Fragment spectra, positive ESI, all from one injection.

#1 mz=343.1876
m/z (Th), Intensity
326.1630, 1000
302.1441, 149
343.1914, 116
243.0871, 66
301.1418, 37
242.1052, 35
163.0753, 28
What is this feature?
Neutral losses: NH3 to 326.1630. Elutes at 36 s.

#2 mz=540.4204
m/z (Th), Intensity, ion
523.3976, 1000, C31H55O6+ (loss of NH3)
253.1056, 494, C13H17O5+
191.1053, 403, C12H15O2+
235.0958, 179, C13H15O4+
165.0902, 150, C10H13O2+
271.1179, 139, C13H19O6+
211.0962, 107, C11H15O4+
209.1162, 88, C12H17O3+
505.3878, 81, C31H53O5+ (loss of H2O + NH3)
207.0998, 78, C12H15O3+
480.2602, 77, 
189.0899, 72, C12H13O2+
262.1142, 50, 
217.0851, 48, C13H13O3+
193.0874, 44, C11H13O3+
149.0959, 36, 
400.9863, 36, 
480.1707, 35, 
522.4168, 33, 
505.4183, 32, 
163.1107, 32, 
487.3640, 32, 
Identity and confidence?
Best ion formula, uncertain: C31H58NO6+. Elutes at 201 s.

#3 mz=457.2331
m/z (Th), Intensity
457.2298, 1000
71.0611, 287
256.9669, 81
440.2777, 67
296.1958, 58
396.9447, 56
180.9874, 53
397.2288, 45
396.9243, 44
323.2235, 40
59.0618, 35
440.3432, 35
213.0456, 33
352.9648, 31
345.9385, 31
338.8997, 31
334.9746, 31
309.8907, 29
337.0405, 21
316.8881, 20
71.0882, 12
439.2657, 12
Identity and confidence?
Fragments with one fitting formula: 71.0611 C3H7N2+, 59.0618 C2H7N2+. Elutes at 38 s.

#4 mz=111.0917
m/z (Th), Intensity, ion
111.0919, 1000, precursor
70.0672, 111, 
96.0689, 81, 
83.0602, 66, C4H7N2+ (loss of C2H4)
95.0604, 51, C5H7N2+ (loss of CH4)
81.0423, 22, 
56.0533, 15, 
82.0572, 10, 
109.0401, 9, 
54.0351, 6, C3H4N+ (loss of C3H7N)
Best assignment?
Composition C6H11N2+; not identified further. Elutes at 181 s.

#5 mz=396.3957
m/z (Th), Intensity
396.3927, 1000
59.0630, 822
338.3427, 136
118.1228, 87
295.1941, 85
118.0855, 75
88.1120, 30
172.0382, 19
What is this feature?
Fragments with one fitting formula: 118.1228 C6H16NO+, 118.0855 C5H12NO2+. Elutes at 249 s.

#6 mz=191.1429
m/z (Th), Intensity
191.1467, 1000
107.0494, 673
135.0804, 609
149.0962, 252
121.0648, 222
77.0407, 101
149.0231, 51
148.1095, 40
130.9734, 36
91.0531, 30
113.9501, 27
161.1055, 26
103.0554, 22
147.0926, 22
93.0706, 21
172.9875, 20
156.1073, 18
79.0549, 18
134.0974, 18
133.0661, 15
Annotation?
Neutral losses: C3H6 to 149.0962, C4H8 to 135.0804. Formula candidates: C13H19O+, score 0.81. Assuming C13H19O+: main product ions: 149.0962 C10H13O+, 135.0804 C9H11O+, 121.0648 C8H9O+, 107.0494 C7H7O+, 91.0531 C7H7+. Elutes at 49 s.

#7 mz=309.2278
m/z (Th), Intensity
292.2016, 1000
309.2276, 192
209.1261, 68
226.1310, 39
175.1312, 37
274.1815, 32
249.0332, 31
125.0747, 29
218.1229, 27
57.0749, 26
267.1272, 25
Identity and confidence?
Neutral losses: NH3 to 292.2016. Formula candidates: C16H29N4O2+, score 0.67. The first would be C16H28N4O2 as [M+H]+. Elutes at 33 s.

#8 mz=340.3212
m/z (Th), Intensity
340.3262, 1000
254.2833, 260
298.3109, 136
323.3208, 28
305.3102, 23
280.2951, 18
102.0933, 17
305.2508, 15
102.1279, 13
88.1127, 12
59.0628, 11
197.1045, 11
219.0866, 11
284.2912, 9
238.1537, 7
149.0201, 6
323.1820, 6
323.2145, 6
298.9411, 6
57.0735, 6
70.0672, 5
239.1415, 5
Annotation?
Neutral losses: C2H2O to 298.3109. Formula candidates: C21H42NO2+, score 0.76. The first would be C21H41NO2 as [M+H]+. Assuming C21H42NO2+: fragments: 298.3109 C19H40NO+, 254.2833 C17H36N+, 102.1279 C6H16N+, 88.1127 C5H14N+. Elutes at 277 s.

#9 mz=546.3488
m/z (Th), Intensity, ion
487.2780, 1000, C23H45NaO7P+ (loss of C3H9N)
529.3726, 794, 
335.2602, 112, 
403.2336, 101, 
291.2331, 89, C19H31O2+
177.1107, 74, 
104.1077, 73, C5H14NO+
133.0864, 62, 
486.2157, 52, 
247.2016, 51, C15H28NaO+
341.3078, 50, 
165.0909, 42, C10H13O2+
89.0592, 37, 
Identity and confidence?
A weak lead: LPC 18:0, C26H54NO7P, [M+Na]+. This scan alone may not settle the call. Elutes at 149 s.

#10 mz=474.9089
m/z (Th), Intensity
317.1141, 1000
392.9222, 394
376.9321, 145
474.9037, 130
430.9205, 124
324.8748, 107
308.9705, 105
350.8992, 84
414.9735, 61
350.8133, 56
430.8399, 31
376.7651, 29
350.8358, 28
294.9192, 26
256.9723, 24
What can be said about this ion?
Neutral losses: CO2 to 430.9205, H3PO4 to 376.9321. Elutes at 28 s.

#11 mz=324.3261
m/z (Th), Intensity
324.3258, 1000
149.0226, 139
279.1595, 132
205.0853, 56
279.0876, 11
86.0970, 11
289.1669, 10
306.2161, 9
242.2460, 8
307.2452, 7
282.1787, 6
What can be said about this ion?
Best ion formula, uncertain: C21H42NO+. This ion alone may not settle the call. Elutes at 236 s.

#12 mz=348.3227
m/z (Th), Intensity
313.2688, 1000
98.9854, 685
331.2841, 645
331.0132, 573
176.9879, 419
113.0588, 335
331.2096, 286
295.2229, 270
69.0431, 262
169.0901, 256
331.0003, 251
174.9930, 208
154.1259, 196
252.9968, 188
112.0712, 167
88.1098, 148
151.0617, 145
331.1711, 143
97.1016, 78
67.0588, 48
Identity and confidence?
Best ion formula, uncertain: C23H42NO+. This scan alone may not settle the call. Elutes at 278 s.

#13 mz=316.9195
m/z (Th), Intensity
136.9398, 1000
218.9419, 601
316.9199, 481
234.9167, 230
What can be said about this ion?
Reads as salt cluster ion (C4H9O8PNaK2+). Elutes at 24 s.

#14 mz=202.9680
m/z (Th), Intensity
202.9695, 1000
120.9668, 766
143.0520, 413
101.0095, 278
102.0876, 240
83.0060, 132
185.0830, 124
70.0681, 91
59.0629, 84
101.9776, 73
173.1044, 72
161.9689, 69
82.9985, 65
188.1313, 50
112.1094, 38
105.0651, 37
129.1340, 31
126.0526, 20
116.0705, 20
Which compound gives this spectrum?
Reads as salt cluster ion (C4H6O4Na2K+). This scan alone may not settle the call. Elutes at 26 s.

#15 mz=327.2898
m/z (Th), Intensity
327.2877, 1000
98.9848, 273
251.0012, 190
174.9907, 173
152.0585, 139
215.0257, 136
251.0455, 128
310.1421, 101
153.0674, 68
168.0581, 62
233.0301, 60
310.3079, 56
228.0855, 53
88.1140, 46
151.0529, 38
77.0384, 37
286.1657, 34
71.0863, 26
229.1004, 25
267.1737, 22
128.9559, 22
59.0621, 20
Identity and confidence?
Best ion formula, uncertain: C20H39O3+. This scan alone may not settle the call. Elutes at 194 s.

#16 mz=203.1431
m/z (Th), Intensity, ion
203.1423, 1000, precursor
107.0502, 268, C7H7O+ (loss of C7H12)
135.0794, 259, C9H11O+ (loss of C5H8)
133.0648, 92, C9H9O+ (loss of C5H10)
81.0715, 85, 
82.9986, 51, 
143.0561, 49, 
101.0092, 44, 
161.0986, 42, 
175.1129, 41, C12H15O+ (loss of C2H4)
102.0914, 37, 
120.0575, 34, 
77.0413, 29, 
79.0560, 23, 
119.0467, 22, 
121.0637, 22, C8H9O+ (loss of C6H10)
173.1049, 20, 
129.1405, 19, 
128.9555, 19, 
112.1123, 17, 
59.0631, 17, 
143.0339, 15, 
Best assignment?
Composition C14H19O+; not identified further. This scan alone may not settle the call. Elutes at 50 s.

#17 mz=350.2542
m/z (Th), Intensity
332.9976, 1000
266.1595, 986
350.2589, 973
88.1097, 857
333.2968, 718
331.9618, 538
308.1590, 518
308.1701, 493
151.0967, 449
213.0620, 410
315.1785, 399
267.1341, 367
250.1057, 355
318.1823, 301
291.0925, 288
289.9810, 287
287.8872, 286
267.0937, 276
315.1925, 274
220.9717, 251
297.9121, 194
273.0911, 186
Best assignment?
No annotation. Elutes at 33 s.

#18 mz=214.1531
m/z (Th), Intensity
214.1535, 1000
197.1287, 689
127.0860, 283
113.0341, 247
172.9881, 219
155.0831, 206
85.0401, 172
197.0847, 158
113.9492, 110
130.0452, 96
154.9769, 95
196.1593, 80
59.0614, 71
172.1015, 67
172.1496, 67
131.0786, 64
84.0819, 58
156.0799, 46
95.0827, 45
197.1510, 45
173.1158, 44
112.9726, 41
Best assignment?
Formula candidates: C10H20N3O2+, score 0.85. The first would be C10H19N3O2 as [M+H]+. Assuming C10H20N3O2+: fragment formulas: 197.1287 C10H17N2O2+, 127.0860 C6H11N2O+, 113.0341 C4H5N2O2+, 85.0401 C3H5N2O+, 84.0819 C5H10N+, 59.0614 C2H7N2+. Elutes at 31 s.

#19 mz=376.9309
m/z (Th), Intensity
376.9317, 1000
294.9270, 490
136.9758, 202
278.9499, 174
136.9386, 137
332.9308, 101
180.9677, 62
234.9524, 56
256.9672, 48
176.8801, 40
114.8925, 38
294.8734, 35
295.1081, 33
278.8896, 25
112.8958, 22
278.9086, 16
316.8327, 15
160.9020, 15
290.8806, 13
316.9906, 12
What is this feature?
Likely inorganic or metal-containing ion. Elutes at 25 s.

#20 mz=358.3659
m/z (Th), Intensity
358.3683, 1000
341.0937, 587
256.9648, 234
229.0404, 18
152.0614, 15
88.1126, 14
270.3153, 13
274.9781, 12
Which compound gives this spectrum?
Best ion formula, uncertain: C22H48NO2+. Elutes at 98 s.

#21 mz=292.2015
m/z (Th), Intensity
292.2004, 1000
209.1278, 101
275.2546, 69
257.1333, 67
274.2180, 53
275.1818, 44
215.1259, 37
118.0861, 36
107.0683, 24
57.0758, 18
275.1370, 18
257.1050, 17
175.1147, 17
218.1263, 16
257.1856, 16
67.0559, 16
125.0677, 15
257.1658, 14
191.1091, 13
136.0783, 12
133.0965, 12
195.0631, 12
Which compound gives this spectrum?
Neutral losses: H2O + NH3 to 257.1658. Fragments with one fitting formula: 118.0861 C5H12NO2+. Elutes at 32 s.

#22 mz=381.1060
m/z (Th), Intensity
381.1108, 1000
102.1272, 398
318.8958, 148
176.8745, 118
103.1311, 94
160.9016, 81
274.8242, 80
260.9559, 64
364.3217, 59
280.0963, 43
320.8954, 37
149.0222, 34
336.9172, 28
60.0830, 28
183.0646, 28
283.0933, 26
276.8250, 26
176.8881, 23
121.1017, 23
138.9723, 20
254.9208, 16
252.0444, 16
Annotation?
Fragments with one fitting formula: 121.1017 C9H13+, 102.1272 C6H16N+. Elutes at 27 s.

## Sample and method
Organism or sample type: Mus musculus
Study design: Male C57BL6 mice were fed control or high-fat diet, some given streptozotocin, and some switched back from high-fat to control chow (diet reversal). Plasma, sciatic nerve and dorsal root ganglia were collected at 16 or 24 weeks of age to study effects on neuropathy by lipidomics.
Treatment: high-fat diet plus streptozotocin
Strain: C57BL/6
Time: 16 weeks of age
Material: dorsal root ganglia
Data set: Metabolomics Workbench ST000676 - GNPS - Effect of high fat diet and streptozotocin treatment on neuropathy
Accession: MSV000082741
